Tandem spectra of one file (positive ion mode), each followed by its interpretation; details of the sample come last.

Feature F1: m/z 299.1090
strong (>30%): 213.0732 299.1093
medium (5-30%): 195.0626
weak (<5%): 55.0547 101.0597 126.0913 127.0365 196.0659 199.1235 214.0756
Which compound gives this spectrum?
[M+Na]+ of C12H20O7; best candidate, uncertain: 3R-[3R-(3R-Hydroxybutyryloxy)-butyryloxy)buteric acid, CC(O)CC(=O)OC(C)CC(=O)OC(C)CC(=O)O. Confidence 0.66. Retention 160 s.
Peak formulas, by exact mass: 55.0547 C4H7+; 101.0597 C5H9O2+ (loss of C7H11NaO5); 127.0365 C4H8NaO3+ (loss of C8H12O4); 195.0626 C8H12NaO4+ (loss of C4H8O3); 213.0732 C8H14NaO5+ (loss of C4H6O2); 299.1093 C12H20NaO7+ (precursor)
Candidates for C12H20O7 [M+Na]+, with the chance of each: 3R-[3R-(3R-Hydroxybutyryloxy)-butyryloxy)buteric acid, CC(O)CC(=O)OC(C)CC(=O)OC(C)CC(=O)O: 66%; something else: 34%

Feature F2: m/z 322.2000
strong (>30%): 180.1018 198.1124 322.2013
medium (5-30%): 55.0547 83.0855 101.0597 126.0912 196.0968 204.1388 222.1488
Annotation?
Tentative composition C18H28NO4+. Confidence 0.79. Retention 151 s.
Peak formulas, by exact mass: 55.0547 C4H7+; 83.0855 C6H11+; 101.0597 C5H9O2+; 126.0912 C7H12NO+ (loss of C11H16O3); 180.1018 C10H14NO2+ (loss of C8H14O2); 196.0968 C10H14NO3+ (loss of C8H14O); 198.1124 C10H16NO3+ (loss of C8H12O); 204.1388 C13H18NO+ (loss of C5H10O3); 222.1488 C13H20NO2+ (loss of C5H8O2); 322.2013 C18H28NO4+ (precursor)

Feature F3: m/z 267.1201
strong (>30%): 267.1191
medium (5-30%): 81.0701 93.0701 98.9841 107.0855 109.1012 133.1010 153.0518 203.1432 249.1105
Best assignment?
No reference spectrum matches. No confident formula. Losses from the precursor: H2O to 249.1105. By mass alone: 109.1012 C8H13+, 107.0855 C8H11+, 93.0701 C7H9+, 81.0701 C6H9+. Retention 156 s.

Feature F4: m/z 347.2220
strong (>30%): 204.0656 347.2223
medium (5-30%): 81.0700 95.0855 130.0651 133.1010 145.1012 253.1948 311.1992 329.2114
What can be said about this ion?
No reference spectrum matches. No confident formula. Losses from the precursor: H2O to 329.2114. By mass alone: 145.1012 C11H13+, 133.1010 C10H13+, 130.0651 C9H8N+, 95.0855 C7H11+, 81.0700 C6H9+. Often a marker: 130.0651 (indole methylene); isomers are possible. Retention 155 s.

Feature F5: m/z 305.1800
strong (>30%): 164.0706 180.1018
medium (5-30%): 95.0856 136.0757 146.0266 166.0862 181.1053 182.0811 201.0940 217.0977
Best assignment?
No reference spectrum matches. No confident formula. By mass alone: 95.0856 C7H11+. Retention 150 s.

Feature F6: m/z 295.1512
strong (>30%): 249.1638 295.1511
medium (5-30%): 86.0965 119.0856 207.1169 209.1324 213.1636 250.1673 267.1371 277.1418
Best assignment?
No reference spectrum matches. Ranked ion formulas (unconfirmed): C12H27N2O2S2+, score 0.39. Losses from the precursor: H2O to 277.1418. By mass alone: 119.0856 C9H11+, 86.0965 C5H12N+. Retention 150 s.

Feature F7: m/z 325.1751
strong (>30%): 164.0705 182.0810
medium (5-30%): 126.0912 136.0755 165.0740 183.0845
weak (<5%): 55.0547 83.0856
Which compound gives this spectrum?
Tentative composition C16H25N2O5+. This spectrum alone may not be enough to confirm it. Confidence 0.72. Retention 160 s.
Peak formulas, by exact mass: 126.0912 C7H12NO+ (loss of C9H13NO4); 136.0755 C8H10NO+ (loss of C8H15NO4); 164.0705 C9H10NO2+ (loss of C7H15NO3); 182.0810 C9H12NO3+ (loss of C7H13NO2)

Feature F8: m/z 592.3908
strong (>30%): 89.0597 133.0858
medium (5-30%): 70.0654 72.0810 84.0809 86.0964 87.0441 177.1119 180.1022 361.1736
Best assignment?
Likely formula C26H54O13 ([M+NH4]+, ion C26H58NO13+). Likely class: Organooxygen compounds. Confidence 0.78. Retention 151 s.
Peak formulas, by exact mass: 87.0441 C4H7O2+; 89.0597 C4H9O2+; 133.0858 C6H13O3+; 177.1119 C8H17O4+; 180.1022 C10H14NO2+
Candidates for C26H54O13 [M+NH4]+, with the chance of each: CCOCCOCCOCCOCCOCCOCCOCCOCCOCCOCCOCCOCCO: 16%; OCCOCCOCCOCCOCCOCCCCOCCOCCOCCOCCOCCOCCO: 9%; something else: 75%

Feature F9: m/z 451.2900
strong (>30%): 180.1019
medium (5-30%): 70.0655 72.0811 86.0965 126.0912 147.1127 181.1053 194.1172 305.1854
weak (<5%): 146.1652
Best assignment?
Tentative composition C21H40N4NaO5+. This ion alone may not settle the call. Confidence 0.55. Retention 156 s.
Peak formulas, by exact mass: 70.0655 C4H8N+; 72.0811 C4H10N+; 86.0965 C5H12N+; 126.0912 C7H12NO+; 147.1127 C6H15N2O2+; 180.1019 C10H14NO2+; 194.1172 C11H16NO2+

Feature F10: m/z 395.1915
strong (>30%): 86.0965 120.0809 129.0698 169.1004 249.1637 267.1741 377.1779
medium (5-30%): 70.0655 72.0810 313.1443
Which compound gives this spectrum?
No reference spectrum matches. No confident formula. By mass alone: 169.1004 C13H13+, 129.0698 C10H9+, 120.0809 C8H10N+, 86.0965 C5H12N+, 72.0810 C4H10N+, 70.0655 C4H8N+. Often a marker: 120.0809 (phenylalanine immonium), 86.0965 (leucine or isoleucine immonium), 70.0655 (proline immonium); isomers are possible. Retention 157 s.

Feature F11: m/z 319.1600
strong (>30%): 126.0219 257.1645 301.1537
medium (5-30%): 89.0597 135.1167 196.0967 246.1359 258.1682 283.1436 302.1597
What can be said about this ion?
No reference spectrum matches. No confident formula. By mass alone: 89.0597 C4H9O2+. Often a marker: 89.0597 (polyethylene glycol unit); isomers are possible. Retention 159 s.

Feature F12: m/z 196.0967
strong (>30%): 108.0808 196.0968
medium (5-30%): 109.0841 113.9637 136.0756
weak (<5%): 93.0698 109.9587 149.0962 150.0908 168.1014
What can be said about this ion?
Likely formula C10H13NO3 ([M+H]+, ion C10H14NO3+). Confidence 0.81. Retention 159 s.
Peak formulas, by exact mass: 93.0698 C7H9+ (loss of C3H5NO3); 108.0808 C7H10N+ (loss of C3H4O3); 136.0756 C8H10NO+ (loss of C2H4O2); 150.0908 C9H12NO+ (loss of CH2O2); 168.1014 C9H14NO2+ (loss of CO); 196.0968 C10H14NO3+ (precursor)
Candidates for C10H13NO3 [M+H]+, with the chance of each: 3-(5-formyl-2,4-dimethyl-1H-pyrrol-3-yl)propanoic acid, Cc1[nH]c(C=O)c(C)c1CCC(=O)O: 50%; methyl 3-(2-formyl-4-methyl-1H-pyrrol-3-yl)propanoate, COC(=O)CCc1c(C)c[nH]c1C=O: 7%; 3-(4-ethyl-5-formyl-1H-pyrrol-3-yl)propanoic acid, CCc1c(CCC(=O)O)c[nH]c1C=O: 6%; something else: 37%

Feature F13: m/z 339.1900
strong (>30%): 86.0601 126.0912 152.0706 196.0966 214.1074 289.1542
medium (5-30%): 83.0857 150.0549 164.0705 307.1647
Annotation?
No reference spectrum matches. Ranked ion formulas (unconfirmed): C17H27N2O5+, score 0.14. Losses from the precursor: CH4O to 307.1647. By mass alone: 86.0601 C4H8NO+, 83.0857 C6H11+. Retention 149 s.

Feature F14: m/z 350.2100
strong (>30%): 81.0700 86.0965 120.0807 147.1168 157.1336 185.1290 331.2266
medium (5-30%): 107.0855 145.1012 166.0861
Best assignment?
Likely formula C18H27N3O4 ([M+H]+, ion C18H28N3O4+). Confidence 0.88. Retention 156 s.
Peak formulas, by exact mass: 81.0700 C6H9+; 86.0965 C5H12N+; 107.0855 C8H11+; 120.0807 C8H10N+; 145.1012 C11H13+; 147.1168 C11H15+; 157.1336 C8H17N2O+ (loss of C10H11NO3); 166.0861 C9H12NO2+ (loss of C9H16N2O2); 185.1290 C9H17N2O2+ (loss of C9H11NO2)

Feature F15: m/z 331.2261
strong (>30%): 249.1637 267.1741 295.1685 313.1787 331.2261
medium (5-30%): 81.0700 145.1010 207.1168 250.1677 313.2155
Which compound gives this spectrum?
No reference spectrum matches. No confident formula. Losses from the precursor: H2O to 313.2155. By mass alone: 145.1010 C11H13+, 81.0700 C6H9+. Retention 149 s.

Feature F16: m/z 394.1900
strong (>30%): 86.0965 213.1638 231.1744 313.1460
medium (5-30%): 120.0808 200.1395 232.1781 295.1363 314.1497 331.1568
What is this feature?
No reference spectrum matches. No confident formula. By mass alone: 120.0808 C8H10N+, 86.0965 C5H12N+. Often a marker: 86.0965 (leucine or isoleucine immonium); isomers are possible. Retention 148 s.

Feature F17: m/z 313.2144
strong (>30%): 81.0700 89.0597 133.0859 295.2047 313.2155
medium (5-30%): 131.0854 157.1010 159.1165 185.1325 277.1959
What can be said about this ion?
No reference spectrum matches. No confident formula. Losses from the precursor: H2O to 295.2047. By mass alone: 159.1165 C12H15+, 157.1010 C12H13+, 131.0854 C10H11+, 89.0597 C4H9O2+, 81.0700 C6H9+. Often a marker: 89.0597 (polyethylene glycol unit); isomers are possible. Retention 154 s.

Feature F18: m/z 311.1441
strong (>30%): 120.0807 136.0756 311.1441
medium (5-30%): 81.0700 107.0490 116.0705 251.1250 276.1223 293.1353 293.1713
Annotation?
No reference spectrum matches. No confident formula. By mass alone: 120.0807 C8H10N+, 116.0705 C5H10NO2+, 81.0700 C6H9+. Often a marker: 120.0807 (phenylalanine immonium); isomers are possible. Retention 153 s.

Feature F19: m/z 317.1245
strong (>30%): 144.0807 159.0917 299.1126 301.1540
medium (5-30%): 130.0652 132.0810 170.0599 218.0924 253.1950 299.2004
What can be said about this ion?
Tentative composition C15H17N4O4+. Confidence 0.52. Retention 153 s.
Peak formulas, by exact mass: 130.0652 C9H8N+ (loss of C6H9N3O4); 132.0810 C9H10N+ (loss of C6H7N3O4); 144.0807 C10H10N+ (loss of C5H7N3O4); 159.0917 C10H11N2+ (loss of C5H6N2O4); 170.0599 C11H8NO+ (loss of C4H9N3O3); 218.0924 C11H12N3O2+ (loss of C4H5NO2); 299.1126 C15H15N4O3+ (loss of H2O)

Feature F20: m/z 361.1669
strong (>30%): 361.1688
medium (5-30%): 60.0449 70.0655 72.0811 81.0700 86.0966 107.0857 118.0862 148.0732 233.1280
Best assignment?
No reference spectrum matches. No confident formula. By mass alone: 118.0862 C5H12NO2+, 107.0857 C8H11+, 86.0966 C5H12N+, 81.0700 C6H9+, 72.0811 C4H10N+, 70.0655 C4H8N+, 60.0449 C2H6NO+. Often a marker: 86.0966 (leucine or isoleucine immonium), 70.0655 (proline immonium); isomers are possible. Retention 151 s.

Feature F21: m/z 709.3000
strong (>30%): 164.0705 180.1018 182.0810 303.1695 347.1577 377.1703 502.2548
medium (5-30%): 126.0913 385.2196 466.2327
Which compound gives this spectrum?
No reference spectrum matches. No confident formula. Retention 160 s.

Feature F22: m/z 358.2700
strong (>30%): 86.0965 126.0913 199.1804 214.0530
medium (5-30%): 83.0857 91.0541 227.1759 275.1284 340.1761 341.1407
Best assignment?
Likely formula C18H35N3O4 ([M+H]+, ion C18H36N3O4+). This scan alone may not settle the call. Confidence 0.90. Retention 158 s.
Peak formulas, by exact mass: 83.0857 C6H11+; 86.0965 C5H12N+; 91.0541 C7H7+; 126.0913 C7H12NO+; 199.1804 C11H23N2O+ (loss of C7H13NO3); 227.1759 C12H23N2O2+ (loss of C6H13NO2)

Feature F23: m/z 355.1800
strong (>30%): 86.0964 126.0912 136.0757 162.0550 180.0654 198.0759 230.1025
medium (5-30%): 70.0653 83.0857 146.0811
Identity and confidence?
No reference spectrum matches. No confident formula. By mass alone: 146.0811 C6H12NO3+, 86.0964 C5H12N+, 83.0857 C6H11+, 70.0653 C4H8N+. Often a marker: 86.0964 (leucine or isoleucine immonium), 70.0653 (proline immonium); isomers are possible. Retention 152 s.

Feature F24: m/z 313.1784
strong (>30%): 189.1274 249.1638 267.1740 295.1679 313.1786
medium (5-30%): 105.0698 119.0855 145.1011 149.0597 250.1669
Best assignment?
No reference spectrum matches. No confident formula. Losses from the precursor: H2O to 295.1679, CH2O2 to 267.1740, CH2O2 + H2O to 249.1638. By mass alone: 145.1011 C11H13+, 119.0855 C9H11+, 105.0698 C8H9+. Retention 152 s.

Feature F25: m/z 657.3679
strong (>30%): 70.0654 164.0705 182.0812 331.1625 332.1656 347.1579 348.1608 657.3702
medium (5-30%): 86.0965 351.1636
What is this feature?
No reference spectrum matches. No confident formula. By mass alone: 86.0965 C5H12N+, 70.0654 C4H8N+. Often a marker: 86.0965 (leucine or isoleucine immonium), 70.0654 (proline immonium); isomers are possible. Retention 160 s.

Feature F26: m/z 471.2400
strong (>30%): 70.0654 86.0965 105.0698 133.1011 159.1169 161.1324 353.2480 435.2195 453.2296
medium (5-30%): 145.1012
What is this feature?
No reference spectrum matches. Ranked ion formulas (unconfirmed): C28H31N4O3+, score 0.10. Losses from the precursor: H2O to 453.2296, 2 H2O to 435.2195. By mass alone: 161.1324 C12H17+, 159.1169 C12H15+, 145.1012 C11H13+, 133.1011 C10H13+, 105.0698 C8H9+, 86.0965 C5H12N+, 70.0654 C4H8N+. Often a marker: 86.0965 (leucine or isoleucine immonium), 70.0654 (proline immonium); isomers are possible. Retention 158 s.

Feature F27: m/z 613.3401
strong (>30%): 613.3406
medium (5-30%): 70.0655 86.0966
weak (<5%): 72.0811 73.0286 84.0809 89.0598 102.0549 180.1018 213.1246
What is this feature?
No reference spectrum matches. No confident formula. By mass alone: 102.0549 C4H8NO2+, 89.0598 C4H9O2+, 86.0966 C5H12N+, 84.0809 C5H10N+, 73.0286 C3H5O2+, 72.0811 C4H10N+, 70.0655 C4H8N+. Often a marker: 89.0598 (polyethylene glycol unit), 86.0966 (leucine or isoleucine immonium), 70.0655 (proline immonium); isomers are possible. Retention 155 s.

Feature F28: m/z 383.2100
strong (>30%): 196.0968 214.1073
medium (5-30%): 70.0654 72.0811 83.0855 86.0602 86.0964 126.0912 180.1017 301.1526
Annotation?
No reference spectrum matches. No confident formula. By mass alone: 86.0964 C5H12N+, 86.0602 C4H8NO+, 83.0855 C6H11+, 72.0811 C4H10N+, 70.0654 C4H8N+. Retention 151 s.

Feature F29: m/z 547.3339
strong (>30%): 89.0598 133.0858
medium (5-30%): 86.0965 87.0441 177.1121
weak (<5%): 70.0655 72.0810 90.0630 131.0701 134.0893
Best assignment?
[M+H]+ of C24H50O13, probably dodecaethylene glycol, OCCOCCOCCOCCOCCOCCOCCOCCOCCOCCOCCOCCO. Likely class: Organooxygen compounds. Confidence 0.83. Retention 151 s.
Peak formulas, by exact mass: 87.0441 C4H7O2+; 89.0598 C4H9O2+; 133.0858 C6H13O3+; 177.1121 C8H17O4+
Candidates for C24H50O13 [M+H]+, with the chance of each: dodecaethylene glycol, OCCOCCOCCOCCOCCOCCOCCOCCOCCOCCOCCOCCO: 83%; something else: 17%

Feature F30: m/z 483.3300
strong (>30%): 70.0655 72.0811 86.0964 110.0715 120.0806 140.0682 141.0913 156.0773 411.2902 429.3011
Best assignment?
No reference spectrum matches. No confident formula. By mass alone: 141.0913 C8H13O2+, 120.0806 C8H10N+, 86.0964 C5H12N+, 72.0811 C4H10N+, 70.0655 C4H8N+. Often a marker: 120.0806 (phenylalanine immonium), 86.0964 (leucine or isoleucine immonium), 70.0655 (proline immonium); isomers are possible. Retention 157 s.

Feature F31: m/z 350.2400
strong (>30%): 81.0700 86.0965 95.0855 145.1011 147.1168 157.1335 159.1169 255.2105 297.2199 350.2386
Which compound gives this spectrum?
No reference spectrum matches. No confident formula. By mass alone: 147.1168 C11H15+, 145.1011 C11H13+, 95.0855 C7H11+, 86.0965 C5H12N+, 81.0700 C6H9+. Often a marker: 86.0965 (leucine or isoleucine immonium); isomers are possible. Retention 149 s.

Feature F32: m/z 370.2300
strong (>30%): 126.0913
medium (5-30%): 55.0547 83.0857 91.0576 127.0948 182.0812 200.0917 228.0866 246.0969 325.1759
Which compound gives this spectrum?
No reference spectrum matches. No confident formula. By mass alone: 83.0857 C6H11+, 55.0547 C4H7+. Retention 150 s.

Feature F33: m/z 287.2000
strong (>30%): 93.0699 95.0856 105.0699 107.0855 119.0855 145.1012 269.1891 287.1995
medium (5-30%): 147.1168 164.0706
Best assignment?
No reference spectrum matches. No confident formula. Losses from the precursor: H2O to 269.1891. By mass alone: 147.1168 C11H15+, 145.1012 C11H13+, 119.0855 C9H11+, 107.0855 C8H11+, 105.0699 C8H9+, 95.0856 C7H11+, 93.0699 C7H9+. Retention 152 s.

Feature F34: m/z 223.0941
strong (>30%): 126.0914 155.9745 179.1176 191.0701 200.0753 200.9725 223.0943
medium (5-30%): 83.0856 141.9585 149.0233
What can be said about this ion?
Tentative composition C10H16NaO4+. This scan alone may not settle the call. Much of the strong signal is not assigned to this ion. Retention 158 s.

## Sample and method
Sample origin: Rattus norvegicus
MS platform: Q Exactive
Material: feces
Study: ONR RatStudy
